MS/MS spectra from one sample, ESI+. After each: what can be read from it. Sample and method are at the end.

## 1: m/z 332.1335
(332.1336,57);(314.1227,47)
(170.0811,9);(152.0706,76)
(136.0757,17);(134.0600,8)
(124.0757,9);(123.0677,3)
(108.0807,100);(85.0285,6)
[M+H]+ of C14H21NO8; a weak lead is Pyridoxine + O-Hex, Cc1ncc(COC2OC(CO)C(O)C(O)C2O)c(CO)c1O or something close to it. Class: Pyridines and derivatives. Confidence 0.68. Retention 101 s.
Structure candidates for C14H21NO8 [M+H]+, most likely first: Pyridoxine + O-Hex, Cc1ncc(COC2OC(CO)C(O)C(O)C2O)c(CO)c1O: 24%; Cc1ncc(COCC2OC(O)C(O)C(O)C2O)c(CO)c1O: 6%; Cc1ncc(COC2(CO)OC(CO)C(O)C2O)c(CO)c1O: 4%; not listed: 66%
Peak assignments: 332.1336: C14H22NO8+ (precursor); 314.1227: C14H20NO7+; 170.0811: C8H12NO3+; 152.0706: C8H10NO2+; 136.0757: C8H10NO+; 134.0600: C8H8NO+; 124.0757: C7H10NO+; 108.0807: C7H10N+; 85.0285: C4H5O2+

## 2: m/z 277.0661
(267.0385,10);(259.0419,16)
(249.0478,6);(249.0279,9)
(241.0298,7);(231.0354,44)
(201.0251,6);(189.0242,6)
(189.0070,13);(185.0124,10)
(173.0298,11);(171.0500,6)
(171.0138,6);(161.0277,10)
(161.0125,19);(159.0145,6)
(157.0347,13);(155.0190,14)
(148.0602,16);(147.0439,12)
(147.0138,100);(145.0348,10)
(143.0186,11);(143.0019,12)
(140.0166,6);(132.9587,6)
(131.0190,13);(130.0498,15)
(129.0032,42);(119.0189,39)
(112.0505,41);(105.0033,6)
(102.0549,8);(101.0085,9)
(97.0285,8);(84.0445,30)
Small ions: 130.0498 C5H8NO3+, 112.0505 C4H6N3O+, 102.0549 C4H8NO2+, 97.0285 C5H5O2+, 84.0445 C4H6NO+. Retention 113 s.

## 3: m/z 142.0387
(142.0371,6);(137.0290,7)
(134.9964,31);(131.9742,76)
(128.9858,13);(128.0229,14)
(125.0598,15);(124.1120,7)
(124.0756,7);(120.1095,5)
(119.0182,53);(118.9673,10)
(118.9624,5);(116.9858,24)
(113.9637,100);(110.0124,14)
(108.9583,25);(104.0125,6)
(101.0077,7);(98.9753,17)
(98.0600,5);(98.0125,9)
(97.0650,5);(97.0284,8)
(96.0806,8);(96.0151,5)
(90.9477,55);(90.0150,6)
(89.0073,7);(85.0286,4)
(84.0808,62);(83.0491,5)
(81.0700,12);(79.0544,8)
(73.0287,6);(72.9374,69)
Neutral losses: CH4O to 110.0124. Small ions: 97.0284 C5H5O2+, 79.0544 C6H7+, 73.0287 C3H5O2+. Retention 112 s.

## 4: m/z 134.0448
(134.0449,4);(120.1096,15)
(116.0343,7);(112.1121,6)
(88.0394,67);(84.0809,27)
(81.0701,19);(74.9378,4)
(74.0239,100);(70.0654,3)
Likely Aspartic acid, NC(CC(=O)O)C(=O)O (C4H7NO4, [M+H]+). Class: Carboxylic acids and derivatives. Confidence 0.85. Retention 95 s.
Structure candidates for C4H7NO4 [M+H]+, most likely first: Aspartic acid, NC(CC(=O)O)C(=O)O: 85%; 2-acetyloxy-2-aminoacetic acid, CC(=O)OC(N)C(=O)O: 3%; not listed: 12%
Peak assignments: 134.0449: C4H8NO4+ (precursor); 116.0343: C4H6NO3+; 88.0394: C3H6NO2+; 74.0239: C2H4NO2+

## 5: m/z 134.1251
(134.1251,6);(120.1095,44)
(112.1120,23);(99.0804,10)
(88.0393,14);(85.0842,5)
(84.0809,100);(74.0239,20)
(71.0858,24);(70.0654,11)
Not annotated. Retention 100 s.

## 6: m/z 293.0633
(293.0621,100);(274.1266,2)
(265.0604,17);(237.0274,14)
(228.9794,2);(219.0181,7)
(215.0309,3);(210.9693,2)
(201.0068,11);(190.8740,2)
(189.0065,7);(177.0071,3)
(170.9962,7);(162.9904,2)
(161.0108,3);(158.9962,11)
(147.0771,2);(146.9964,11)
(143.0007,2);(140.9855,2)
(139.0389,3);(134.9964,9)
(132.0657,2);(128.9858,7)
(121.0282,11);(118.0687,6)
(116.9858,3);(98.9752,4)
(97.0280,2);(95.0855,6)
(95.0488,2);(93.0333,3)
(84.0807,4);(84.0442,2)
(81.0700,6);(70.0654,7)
Small ions: 139.0389 C7H7O3+, 132.0657 C5H10NO3+, 95.0855 C7H11+, 93.0333 C6H5O+, 84.0807 C5H10N+, 84.0442 C4H6NO+, 81.0700 C6H9+, 70.0654 C4H8N+. Retention 99 s.

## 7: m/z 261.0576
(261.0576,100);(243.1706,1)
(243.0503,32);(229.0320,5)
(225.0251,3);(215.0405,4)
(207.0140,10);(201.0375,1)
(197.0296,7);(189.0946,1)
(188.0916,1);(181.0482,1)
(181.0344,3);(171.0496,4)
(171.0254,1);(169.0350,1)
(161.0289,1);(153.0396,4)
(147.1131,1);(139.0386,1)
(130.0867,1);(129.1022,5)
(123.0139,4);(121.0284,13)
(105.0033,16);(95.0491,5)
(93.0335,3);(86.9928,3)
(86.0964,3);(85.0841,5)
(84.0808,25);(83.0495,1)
Neutral losses: CH4O to 229.0320. Small ions: 95.0491 C6H7O+, 93.0335 C6H5O+. Retention 98 s.

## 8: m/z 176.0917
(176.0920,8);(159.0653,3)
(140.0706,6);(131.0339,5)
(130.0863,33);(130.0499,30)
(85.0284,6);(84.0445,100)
Likely Poly(gamma-ethyl L-glutamate), CCOC(=O)CCC(N)C(=O)O (C7H13NO4, [M+H]+). Class: Carboxylic acids and derivatives. Confidence 0.77. Retention 110 s.
Structure candidates for C7H13NO4 [M+H]+, most likely first: Poly(gamma-ethyl L-glutamate), CCOC(=O)CCC(N)C(=O)O: 77%; not listed: 23%
Peak assignments: 176.0920: C7H14NO4+ (precursor); 140.0706: C7H10NO2+; 131.0339: C5H7O4+; 130.0863: C6H12NO2+; 130.0499: C5H8NO3+; 85.0284: C4H5O2+; 84.0445: C4H6NO+

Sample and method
Source: Solanum lycopersicum
MS platform: Q Exactive
Extract: methanol-water (1:1)
Time: 48h
Method: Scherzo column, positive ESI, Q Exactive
Material: Seedling
Study: Tomato Endophyte Positive Mode
Keywords: Tomato, Endophyte
